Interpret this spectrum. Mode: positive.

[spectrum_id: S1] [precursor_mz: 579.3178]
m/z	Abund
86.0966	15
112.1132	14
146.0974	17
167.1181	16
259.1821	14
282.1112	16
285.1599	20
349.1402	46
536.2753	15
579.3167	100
Fragments with one fitting formula: 167.1181 C9H15N2O+, 86.0966 C5H12N+. Commonly read as 86.0966 (leucine or isoleucine immonium), though other structures fit. Formula: undetermined. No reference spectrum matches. RT 279 s.

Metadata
Sample origin: Citrus sinensis
MS platform: maXis 4G
Study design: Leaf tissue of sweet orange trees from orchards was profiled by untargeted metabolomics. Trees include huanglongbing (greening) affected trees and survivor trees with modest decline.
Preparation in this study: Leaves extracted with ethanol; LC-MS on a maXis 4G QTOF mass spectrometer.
Extract: ethanol
Method: maXis 4G LC-MS
Material: leaf
Project: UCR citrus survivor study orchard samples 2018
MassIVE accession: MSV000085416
